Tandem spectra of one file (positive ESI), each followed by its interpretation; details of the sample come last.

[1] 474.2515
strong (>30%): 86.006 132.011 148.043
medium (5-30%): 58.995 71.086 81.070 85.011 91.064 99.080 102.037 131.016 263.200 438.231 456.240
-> Precursor loses 2 H2O to 438.231. Likely formula C23H39NO7S ([M+H]+, ion C23H40NO7S+). Likely class: Carboxylic acids and derivatives. (p = 0.86). Eluted at 300 s.

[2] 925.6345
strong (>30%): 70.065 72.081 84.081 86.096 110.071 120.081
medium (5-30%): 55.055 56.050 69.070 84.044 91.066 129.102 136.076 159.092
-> By mass alone: 86.096 C5H12N+, 84.081 C5H10N+, 70.065 C4H8N+. Eluted at 301 s.

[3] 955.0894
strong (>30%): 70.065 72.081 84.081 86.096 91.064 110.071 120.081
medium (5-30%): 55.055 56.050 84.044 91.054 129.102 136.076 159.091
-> By mass alone: 86.096 C5H12N+, 84.081 C5H10N+, 70.065 C4H8N+. Eluted at 302 s.

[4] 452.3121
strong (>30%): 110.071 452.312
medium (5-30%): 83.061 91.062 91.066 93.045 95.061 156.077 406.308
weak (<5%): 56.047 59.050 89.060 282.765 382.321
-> Precursor loses CH2O2 to 406.308. Likely formula C24H41N3O5 ([M+H]+, ion C24H42N3O5+). Likely class: Carboxylic acids and derivatives. (p = 0.89). Eluted at 302 s.
Ranked candidates for C24H41N3O5 [M+H]+: O=C(O)CCCCCCCCCCCCCCCCC(=O)NC(Cc1cnc[nH]1)C(=O)O (in silico): 0.09; O=C(CCCCCCCC1OC1CCCCCCCCO)NC(Cc1cnc[nH]1)C(=O)O (in silico): 0.05; not listed: 0.86

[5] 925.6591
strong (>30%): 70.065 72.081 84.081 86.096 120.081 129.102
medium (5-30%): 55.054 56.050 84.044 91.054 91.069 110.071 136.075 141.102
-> By mass alone: 86.096 C5H12N+, 84.081 C5H10N+, 70.065 C4H8N+. Eluted at 302 s.

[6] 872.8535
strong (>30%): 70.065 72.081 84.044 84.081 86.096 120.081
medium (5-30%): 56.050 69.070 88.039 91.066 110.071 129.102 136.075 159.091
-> By mass alone: 86.096 C5H12N+, 84.081 C5H10N+, 70.065 C4H8N+. Eluted at 305 s.

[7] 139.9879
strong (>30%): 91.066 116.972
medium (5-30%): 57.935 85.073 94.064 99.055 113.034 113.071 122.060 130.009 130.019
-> Reads as inorganic or metal-containing ion. This scan alone may not settle the call. (p = 0.78). Eluted at 305 s.

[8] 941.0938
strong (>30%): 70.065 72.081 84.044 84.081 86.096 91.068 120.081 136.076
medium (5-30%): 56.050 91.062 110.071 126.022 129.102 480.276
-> By mass alone: 86.096 C5H12N+, 84.081 C5H10N+, 70.065 C4H8N+. Eluted at 306 s.

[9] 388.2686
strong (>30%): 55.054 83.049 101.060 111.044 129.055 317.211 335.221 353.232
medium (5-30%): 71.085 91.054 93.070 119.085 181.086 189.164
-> Precursor loses H2O + NH3 to 353.232. [M+NH4]+ of C20H34O6; best candidate, uncertain: 6-keto-PGF1a, CCCCCC(O)C=CC1C(O)CC(O)C1CC(=O)CCCCC(=O)O. Likely class: Fatty Acyls. (p = 0.61). Eluted at 307 s.
Ranked candidates for C20H34O6 [M+NH4]+: 6-keto-PGF1a, CCCCCC(O)C=CC1C(O)CC(O)C1CC(=O)CCCCC(=O)O: 0.61; CCCCCC(O)C=CC1C(O)CC2OC(C(O)CCCC(=O)O)CC21: 0.05; CCCCCC=CCC(O)C=CC(O)C1CC(O)C(CCCC(=O)O)O1: 0.04; not listed: 0.30

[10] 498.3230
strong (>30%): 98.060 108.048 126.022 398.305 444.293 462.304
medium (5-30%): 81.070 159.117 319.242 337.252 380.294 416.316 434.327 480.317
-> Precursor loses 3 H2O to 444.293. [M+H]+ of C27H47NO5S; best candidate, uncertain: CC(CCC(=O)NCCS(C)=O)C1CCC2C3C(O)CC4CC(O)CCC4(C)C3CC(O)C12C. Likely class: Steroids and steroid derivatives. (p = 0.53). Eluted at 307 s.
Ranked candidates for C27H47NO5S [M+H]+: CC(CCC(=O)NCCS(C)=O)C1CCC2C3C(O)CC4CC(O)CCC4(C)C3CC(O)C12C: 0.53; not listed: 0.47

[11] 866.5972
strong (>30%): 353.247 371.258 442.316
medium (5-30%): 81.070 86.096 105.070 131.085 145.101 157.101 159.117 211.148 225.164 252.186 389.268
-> Ion formula probably C48H84NO12+. Another ion of the same compound would help confirm this. (p = 0.90). Eluted at 308 s.

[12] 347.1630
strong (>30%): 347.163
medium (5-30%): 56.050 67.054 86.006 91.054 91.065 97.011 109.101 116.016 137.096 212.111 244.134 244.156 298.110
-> By mass alone: 137.096 C9H13O+, 109.101 C8H13+, 67.054 C5H7+. Eluted at 308 s.

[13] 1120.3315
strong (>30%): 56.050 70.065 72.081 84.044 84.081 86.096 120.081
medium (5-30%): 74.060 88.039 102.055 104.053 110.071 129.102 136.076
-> By mass alone: 86.096 C5H12N+, 84.081 C5H10N+, 70.065 C4H8N+. Eluted at 309 s.

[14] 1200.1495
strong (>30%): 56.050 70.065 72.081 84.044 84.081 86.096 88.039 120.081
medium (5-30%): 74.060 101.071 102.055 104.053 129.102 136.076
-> By mass alone: 86.096 C5H12N+, 84.044 C4H6NO+, 70.065 C4H8N+. Eluted at 309 s.

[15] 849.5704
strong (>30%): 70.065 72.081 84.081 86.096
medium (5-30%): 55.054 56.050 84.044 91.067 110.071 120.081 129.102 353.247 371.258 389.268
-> By mass alone: 86.096 C5H12N+, 84.081 C5H10N+, 70.065 C4H8N+. Eluted at 310 s.

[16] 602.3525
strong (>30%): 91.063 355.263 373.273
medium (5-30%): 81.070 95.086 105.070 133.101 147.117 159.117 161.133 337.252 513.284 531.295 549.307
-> The ion is C30H52NO11+. Likely class: Steroids and steroid derivatives. (p = 0.99). Eluted at 310 s.

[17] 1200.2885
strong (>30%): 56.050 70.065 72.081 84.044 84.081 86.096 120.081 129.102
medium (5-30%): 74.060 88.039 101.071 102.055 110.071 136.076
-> By mass alone: 86.096 C5H12N+, 84.081 C5H10N+, 70.065 C4H8N+. Eluted at 310 s.

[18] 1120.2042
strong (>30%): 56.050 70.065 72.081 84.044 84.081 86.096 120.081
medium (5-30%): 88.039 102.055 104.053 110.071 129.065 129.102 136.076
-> By mass alone: 86.096 C5H12N+, 84.044 C4H6NO+, 70.065 C4H8N+. Eluted at 310 s.

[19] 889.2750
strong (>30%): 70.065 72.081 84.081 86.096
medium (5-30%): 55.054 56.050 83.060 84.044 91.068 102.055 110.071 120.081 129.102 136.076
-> By mass alone: 86.096 C5H12N+, 84.081 C5H10N+, 70.065 C4H8N+. Eluted at 311 s.

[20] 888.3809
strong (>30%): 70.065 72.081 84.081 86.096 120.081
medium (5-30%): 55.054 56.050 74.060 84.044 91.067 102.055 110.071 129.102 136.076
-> By mass alone: 86.096 C5H12N+, 84.081 C5H10N+, 70.065 C4H8N+. Eluted at 311 s.

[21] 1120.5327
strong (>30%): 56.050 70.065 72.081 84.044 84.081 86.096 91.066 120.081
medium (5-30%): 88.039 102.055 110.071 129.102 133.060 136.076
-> By mass alone: 86.096 C5H12N+, 84.081 C5H10N+, 70.065 C4H8N+. Eluted at 312 s.

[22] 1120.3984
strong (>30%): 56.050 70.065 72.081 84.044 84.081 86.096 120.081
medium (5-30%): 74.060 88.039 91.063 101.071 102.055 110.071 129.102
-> By mass alone: 86.096 C5H12N+, 84.081 C5H10N+, 70.065 C4H8N+. Eluted at 312 s.

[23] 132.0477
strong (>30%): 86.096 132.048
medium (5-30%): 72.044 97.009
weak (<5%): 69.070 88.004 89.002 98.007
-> Ion formula probably C5H10NOS+. Possibly formed in the source. Much of the strong signal is not assigned to this ion. Eluted at 314 s.

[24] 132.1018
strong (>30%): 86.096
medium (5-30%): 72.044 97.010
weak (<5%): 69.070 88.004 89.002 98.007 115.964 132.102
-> Precursor loses CH2O2 to 86.096. [M+H]+ of C6H13NO2; a weak lead is Leucine, CC(C)CC(N)C(=O)O or something close to it. Likely class: Carboxylic acids and derivatives. (p = 0.68). Eluted at 314 s.
Ranked candidates for C6H13NO2 [M+H]+: Leucine, CC(C)CC(N)C(=O)O: 0.68; Isoleucine, CCC(C)C(N)C(=O)O: 0.04; not listed: 0.28

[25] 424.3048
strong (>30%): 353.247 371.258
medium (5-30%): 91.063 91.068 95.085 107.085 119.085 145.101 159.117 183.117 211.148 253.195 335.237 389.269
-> Precursor loses H2O + NH3 to 389.269. [M+NH4]+ of C24H38O5; best candidate, uncertain: 3-Dehydrocholic acid, CC(CCC(=O)O)C1CCC2C3C(O)CC4CC(=O)CCC4(C)C3CC(O)C12C. Likely class: Steroids and steroid derivatives. (p = 0.50). Eluted at 318 s.
Ranked candidates for C24H38O5 [M+NH4]+: 3-Dehydrocholic acid, CC(CCC(=O)O)C1CCC2C3C(O)CC4CC(=O)CCC4(C)C3CC(O)C12C: 0.50; 6alpha,7alpha-Dihydroxy-3-oxo-5beta-cholan-24-oic Acid, CC(CCC(=O)O)C1CCC2C3C(O)C(O)C4CC(=O)CCC4(C)C3CCC12C: 0.06; 6beta,12alpha-Dihydroxy-3-oxo-5beta-cholan-24-oic Acid, CC(CCC(=O)O)C1CCC2C3CC(O)C4CC(=O)CCC4(C)C3CC(O)C12C: 0.05; CC(CCC(=O)O)C1CCC2C3CCC4CC(O)CC(=O)C4(C)C3CC(O)C12C: 0.05; not listed: 0.34

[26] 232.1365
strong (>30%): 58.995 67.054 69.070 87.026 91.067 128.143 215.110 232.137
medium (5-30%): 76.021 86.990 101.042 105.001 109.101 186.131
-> Precursor loses NH3 to 215.110, CH2O2 to 186.131. [M+H]+ of C11H21NO2S; best candidate, uncertain: 2-heptyl-1,3-thiazolidine-4-carboxylic acid, CCCCCCCC1NC(C(=O)O)CS1. Likely class: Carboxylic acids and derivatives. (p = 0.70). Eluted at 318 s.
Ranked candidates for C11H21NO2S [M+H]+: 2-heptyl-1,3-thiazolidine-4-carboxylic acid, CCCCCCCC1NC(C(=O)O)CS1: 0.70; 2-heptan-3-yl-1,3-thiazolidine-4-carboxylic acid, CCCCC(CC)C1NC(C(=O)O)CS1: 0.03; not listed: 0.27

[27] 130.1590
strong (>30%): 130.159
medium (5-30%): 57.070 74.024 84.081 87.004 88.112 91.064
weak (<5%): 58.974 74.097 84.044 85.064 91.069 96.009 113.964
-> Precursor loses C3H6 to 88.112, C4H8 to 74.097. The ion is C8H20N+. Possibly formed in the source. Eluted at 322 s.

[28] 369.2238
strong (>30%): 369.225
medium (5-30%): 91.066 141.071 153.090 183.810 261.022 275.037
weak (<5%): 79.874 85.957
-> Ion formula probably C18H34NaO6+. This scan alone may not settle the call. Eluted at 323 s.

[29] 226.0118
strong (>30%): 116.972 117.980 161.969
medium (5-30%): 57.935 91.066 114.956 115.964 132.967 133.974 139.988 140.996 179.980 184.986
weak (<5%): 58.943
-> Reads as inorganic or metal-containing ion. (p = 0.80). Eluted at 323 s.

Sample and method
Sample origin: Mus musculus
Instrument: Q Exactive
Study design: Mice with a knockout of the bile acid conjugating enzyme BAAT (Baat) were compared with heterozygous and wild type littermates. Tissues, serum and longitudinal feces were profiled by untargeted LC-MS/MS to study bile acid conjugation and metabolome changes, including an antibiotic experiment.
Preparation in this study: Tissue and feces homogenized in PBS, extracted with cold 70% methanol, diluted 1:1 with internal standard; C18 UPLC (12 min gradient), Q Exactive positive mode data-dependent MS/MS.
Material: ileum
Extract: 70% methanol
Genotype: Baat knockout
Study: BAAT knockout mouse metabolome
